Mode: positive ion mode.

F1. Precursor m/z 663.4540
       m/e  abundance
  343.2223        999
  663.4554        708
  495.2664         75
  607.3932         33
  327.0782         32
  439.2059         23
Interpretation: Ion formula probably C42H64O4P+. A better scan would help confirm this. Much of the strong signal is not assigned to this ion. Retention time: 11.8 min.

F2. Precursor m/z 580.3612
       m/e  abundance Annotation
  184.0735        999 C5H15NO4P+
  580.3625        423 C28H55NO9P+ precursor
   86.0963        109  C5H12N+
  124.9996         95 C2H6O4P+
  328.2354         32
  495.1522         32
  367.0022         32
  145.8563         31
  289.0182         31
  276.1647         30
Interpretation: Ion C28H55NO9P+, likely [M+H]+ of C28H54NO9P; structure open. Class: Glycerophospholipids. (p = 0.92). Retention time: 11.9 min.

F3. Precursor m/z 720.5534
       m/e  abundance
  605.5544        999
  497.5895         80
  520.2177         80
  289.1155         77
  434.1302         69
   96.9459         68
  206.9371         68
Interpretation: Ion formula probably C39H79NO8P+. Retention time: 11.8 min.

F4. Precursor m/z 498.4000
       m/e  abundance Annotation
  481.3731        999 C25H53O8+
   89.0595        834  C4H9O2+
  133.0857        503 C6H13O3+
  327.2004        304 C14H31O8+
  177.1119        231 C8H17O4+
  498.3998        212 C25H56NO8+ precursor
  243.2318        177 C15H31O2+
   85.1010        141   C6H13+
   71.0853        132   C5H11+
  287.2576        100
  221.1385         72 C10H21O5+
  173.2234         54
  239.1489         52 C10H23O6+
   79.0679         47
   95.8857         47
Interpretation: [M+NH4]+ of C25H52O8; a weak lead is CCCCCCCCCCCOCCOCCOCCOCCOCCOCCOCCO or something close to it. (p = 0.53). Retention time: 11.9 min.
Ranked candidates for C25H52O8 [M+NH4]+: CCCCCCCCCCCOCCOCCOCCOCCOCCOCCOCCO, p=53%; other, p=47%

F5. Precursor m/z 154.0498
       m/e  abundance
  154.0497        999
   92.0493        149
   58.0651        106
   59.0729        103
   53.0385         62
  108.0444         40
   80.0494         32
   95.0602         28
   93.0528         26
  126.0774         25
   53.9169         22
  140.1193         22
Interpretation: Ion C7H8NO3+, likely [M+H]+ of C7H7NO3; structure open. Retention time: 11.7 min.

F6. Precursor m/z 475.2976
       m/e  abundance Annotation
  363.1724        999 C20H28O4P+
  251.0469        725 C12H12O4P+
  307.1096        509 C16H20O4P+
  419.2354        473
  475.2992         71 C28H44O4P+ precursor
  153.0699         31
  404.3161         25
  422.4130         25
  139.8989         24
  111.1439         24
Interpretation: Tentatively bis(2,4-ditert-butylphenyl) hydrogen phosphate, CC(C)(C)c1ccc(OP(=O)(O)Oc2ccc(C(C)(C)C)cc2C(C)(C)C)c(C(C)(C)C)c1 (C28H43O4P, [M+H]+). (p = 0.59). Retention time: 11.7 min.
Ranked candidates for C28H43O4P [M+H]+: bis(2,4-ditert-butylphenyl) hydrogen phosphate, CC(C)(C)c1ccc(OP(=O)(O)Oc2ccc(C(C)(C)C)cc2C(C)(C)C)c(C(C)(C)C)c1, p=59%; other, p=41%

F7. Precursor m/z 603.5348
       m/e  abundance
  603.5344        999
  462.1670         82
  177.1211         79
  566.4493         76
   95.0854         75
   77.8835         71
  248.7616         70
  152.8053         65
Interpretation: Ion formula probably C39H71O4+. A better scan would help confirm this. Retention time: 11.7 min.

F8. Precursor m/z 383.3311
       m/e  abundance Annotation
  383.3309        999 C27H43O+ precursor
   81.0698        110    C6H9+
   95.0852         43   C7H11+
  318.0707         40
  320.3302         37
  103.1123         36  C6H15O+
  142.8836         35
   79.0649         35
Interpretation: Ion formula probably C27H43O+. (p = 0.57). Retention time: 12.0 min.
Ranked candidates for C27H42O [M+H]+: 3,5-cholestadien-7-one, CC(C)CCCC(C)C1CCC2C3C(=O)C=C4C=CCCC4(C)C3CCC12C, p=46%; other, p=54%

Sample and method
Mass spectrometer: Orbitrap Fusion Lumos
Study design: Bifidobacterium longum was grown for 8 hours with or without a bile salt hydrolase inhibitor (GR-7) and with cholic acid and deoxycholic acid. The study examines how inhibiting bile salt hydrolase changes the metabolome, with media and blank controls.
Run type: blank
Method: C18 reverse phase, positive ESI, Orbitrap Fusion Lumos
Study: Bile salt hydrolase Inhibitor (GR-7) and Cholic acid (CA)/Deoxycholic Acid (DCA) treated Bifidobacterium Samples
